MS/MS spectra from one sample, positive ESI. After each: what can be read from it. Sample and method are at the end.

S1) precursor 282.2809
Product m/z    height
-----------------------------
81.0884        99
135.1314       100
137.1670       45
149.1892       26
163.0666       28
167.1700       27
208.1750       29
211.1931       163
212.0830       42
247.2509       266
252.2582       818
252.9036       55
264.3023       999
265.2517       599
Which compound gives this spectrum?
Ion formula probably C18H36NO+. Much of the strong signal is not assigned to this ion. Eluted at 8.5 min.

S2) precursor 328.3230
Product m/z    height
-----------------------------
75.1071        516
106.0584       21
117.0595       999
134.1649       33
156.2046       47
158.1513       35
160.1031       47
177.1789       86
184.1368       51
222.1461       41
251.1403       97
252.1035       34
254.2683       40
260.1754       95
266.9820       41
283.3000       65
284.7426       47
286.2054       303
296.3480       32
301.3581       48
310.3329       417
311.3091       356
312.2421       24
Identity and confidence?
Ion formula probably C20H42NO2+. Much of the strong signal is not assigned to this ion. Eluted at 8.1 min.

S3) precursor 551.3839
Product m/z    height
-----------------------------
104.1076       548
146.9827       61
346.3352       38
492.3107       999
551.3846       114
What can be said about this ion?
Mass differences fit C3H9N to 492.3107. Small ions: 104.1076 C5H14NO+. Often a marker: 104.1076 (choline); isomers are possible. Eluted at 8.0 min.

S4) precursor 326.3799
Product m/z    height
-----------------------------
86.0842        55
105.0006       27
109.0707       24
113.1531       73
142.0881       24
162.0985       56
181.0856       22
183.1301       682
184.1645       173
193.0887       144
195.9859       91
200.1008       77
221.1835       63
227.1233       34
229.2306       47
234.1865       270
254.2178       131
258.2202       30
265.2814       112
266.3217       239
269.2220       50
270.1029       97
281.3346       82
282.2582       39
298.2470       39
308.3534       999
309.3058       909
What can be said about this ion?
Ion formula probably C22H48N+. Much of the strong signal is not assigned to this ion. Eluted at 8.3 min.

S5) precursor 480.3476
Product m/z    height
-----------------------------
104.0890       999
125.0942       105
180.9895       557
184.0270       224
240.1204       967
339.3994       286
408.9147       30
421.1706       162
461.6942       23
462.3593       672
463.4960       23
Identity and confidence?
Ion formula probably C24H51NO6P+. A better scan would help confirm this. Much of the strong signal is not assigned to this ion. Eluted at 8.3 min.

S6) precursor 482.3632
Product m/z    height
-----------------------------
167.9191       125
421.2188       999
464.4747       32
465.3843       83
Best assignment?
The ion is C24H53NO6P+. A better scan would help confirm this. Much of the strong signal is not assigned to this ion. Eluted at 8.6 min.

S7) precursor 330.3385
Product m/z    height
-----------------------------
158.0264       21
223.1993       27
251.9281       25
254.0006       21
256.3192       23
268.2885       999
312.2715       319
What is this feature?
Ion formula probably C20H44NO2+. Much of the strong signal is not assigned to this ion. Eluted at 8.4 min.

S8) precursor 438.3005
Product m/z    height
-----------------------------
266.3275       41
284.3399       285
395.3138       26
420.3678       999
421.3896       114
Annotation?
The ion is C21H45NO6P+. A better scan would help confirm this. Much of the strong signal is not assigned to this ion. Eluted at 8.5 min.

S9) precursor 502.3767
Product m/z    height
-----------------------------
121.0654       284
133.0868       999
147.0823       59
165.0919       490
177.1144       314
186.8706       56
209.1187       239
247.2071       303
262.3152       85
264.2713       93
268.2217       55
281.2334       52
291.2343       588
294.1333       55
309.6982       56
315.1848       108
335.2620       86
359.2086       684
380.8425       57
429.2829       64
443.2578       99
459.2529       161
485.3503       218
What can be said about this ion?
[M+NH4]+ of C27H48O7; a weak lead is CCCCCCCCCc1ccc(OCCOCCOCCOCCOCCOCCO)cc1 or something close to it. Likely class: Benzene and substituted derivatives. Eluted at 8.4 min.
Annotated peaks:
  121.0654 C8H9O+
  147.0823 C10H11O+
  165.0919 C10H13O2+
  209.1187 C12H17O3+
  247.2071 C17H27O+
  359.2086 C18H31O7+
  485.3503 C27H49O7+
Chance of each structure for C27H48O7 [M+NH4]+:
  0.37 CCCCCCCCCc1ccc(OCCOCCOCCOCCOCCOCCO)cc1
  0.29 CCCCCCC(C)(C)c1ccc(OCCOCCOCCOCCOCCOCCO)cc1
  0.04 CCC(C)CCC(CC)c1ccc(OCCOCCOCCOCCOCCOCCO)cc1
  0.30 something else

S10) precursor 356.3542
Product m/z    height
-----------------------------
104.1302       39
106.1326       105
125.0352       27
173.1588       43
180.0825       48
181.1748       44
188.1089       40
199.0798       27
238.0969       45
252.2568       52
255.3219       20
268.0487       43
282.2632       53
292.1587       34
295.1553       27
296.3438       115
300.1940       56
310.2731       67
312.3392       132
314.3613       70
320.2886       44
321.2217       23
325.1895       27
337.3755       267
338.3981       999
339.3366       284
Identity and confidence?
Ion formula probably C22H46NO2+. Much of the strong signal is not assigned to this ion. Eluted at 8.6 min.

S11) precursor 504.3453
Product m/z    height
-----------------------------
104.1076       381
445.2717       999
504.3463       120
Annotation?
Ion C24H52NNaO6P+, likely [M+Na]+ of C24H52NO6P; structure open. Eluted at 8.4 min.
Annotated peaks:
  104.1076 C5H14NO+
  445.2717 C21H43NaO6P+
  504.3463 C24H52NNaO6P+ precursor

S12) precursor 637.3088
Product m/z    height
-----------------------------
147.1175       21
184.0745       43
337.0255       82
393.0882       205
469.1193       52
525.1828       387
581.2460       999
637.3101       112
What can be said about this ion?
Mass differences fit C4H8 to 581.2460. Tentative formulas, best first: C33H51O8P2+, score 0.38. Eluted at 8.1 min.

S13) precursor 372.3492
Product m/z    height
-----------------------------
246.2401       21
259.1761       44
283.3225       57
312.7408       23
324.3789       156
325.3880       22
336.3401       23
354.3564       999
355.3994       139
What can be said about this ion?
Ion formula probably C22H46NO3+. A better scan would help confirm this. Much of the strong signal is not assigned to this ion. Eluted at 8.4 min.

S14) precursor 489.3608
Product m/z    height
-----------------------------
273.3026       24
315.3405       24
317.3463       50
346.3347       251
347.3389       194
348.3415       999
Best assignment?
The ion is C30H49O5+. A better scan would help confirm this. Eluted at 8.1 min.
Chance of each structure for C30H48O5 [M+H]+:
  0.11 bayogenin, CC1(C)CCC2(C(=O)O)CCC3(C)C(=CCC4C5(C)CC(O)C(O)C(C)(CO)C5CCC43C)C2C1
  0.89 something else

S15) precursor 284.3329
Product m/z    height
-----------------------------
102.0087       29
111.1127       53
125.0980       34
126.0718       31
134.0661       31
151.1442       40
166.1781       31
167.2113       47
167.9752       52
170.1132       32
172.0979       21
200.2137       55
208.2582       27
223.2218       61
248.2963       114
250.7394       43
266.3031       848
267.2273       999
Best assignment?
Ion formula probably C19H42N+. Much of the strong signal is not assigned to this ion. Eluted at 8.5 min.

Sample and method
Source: Homo sapiens
Mass spectrometer: LTQ Orbitrap Velos
Treatment: viral protein NSP12 plasmid
Strain: HEK293T
Material: cells
Time: 48 h
Project: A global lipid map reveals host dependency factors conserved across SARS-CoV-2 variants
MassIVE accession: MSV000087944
